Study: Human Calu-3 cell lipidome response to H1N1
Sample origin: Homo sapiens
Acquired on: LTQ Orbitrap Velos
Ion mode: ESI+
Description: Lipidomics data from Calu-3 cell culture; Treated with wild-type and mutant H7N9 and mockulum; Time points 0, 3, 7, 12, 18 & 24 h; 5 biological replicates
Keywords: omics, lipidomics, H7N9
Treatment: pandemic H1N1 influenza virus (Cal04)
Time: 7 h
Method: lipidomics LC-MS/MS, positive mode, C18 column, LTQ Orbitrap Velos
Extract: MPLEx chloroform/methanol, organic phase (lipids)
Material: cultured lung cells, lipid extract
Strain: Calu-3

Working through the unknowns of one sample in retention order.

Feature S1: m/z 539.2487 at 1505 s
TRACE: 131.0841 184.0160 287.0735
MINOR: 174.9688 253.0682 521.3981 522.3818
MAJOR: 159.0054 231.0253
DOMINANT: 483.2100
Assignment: [M+Na]+ of C29H35F3N2O3, probably Siponimod, CCc1cc(C(C)=NOCc2ccc(C3CCCCC3)c(C(F)(F)F)c2)ccc1CN1CC(C(=O)O)C1. Likely class: Benzene and substituted derivatives. A better scan would help confirm this.
Peak assignments: 483.2100 C27H31F3NaO3+
Candidates for C29H35F3N2O3 [M+Na]+, with the chance of each: Siponimod, CCc1cc(C(C)=NOCc2ccc(C3CCCCC3)c(C(F)(F)F)c2)ccc1CN1CC(C(=O)O)C1 0.83 | not listed 0.17

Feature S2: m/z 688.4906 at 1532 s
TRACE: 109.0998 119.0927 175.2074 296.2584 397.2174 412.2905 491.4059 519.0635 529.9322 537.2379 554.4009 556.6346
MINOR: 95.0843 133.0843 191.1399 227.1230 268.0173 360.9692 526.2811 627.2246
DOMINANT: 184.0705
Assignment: Best ion formula, uncertain: C37H71NO8P+. A better scan would help confirm this.

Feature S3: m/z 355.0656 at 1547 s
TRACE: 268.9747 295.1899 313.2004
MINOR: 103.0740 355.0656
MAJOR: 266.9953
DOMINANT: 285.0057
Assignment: Reads as siloxane background ion. A better scan would help confirm this.
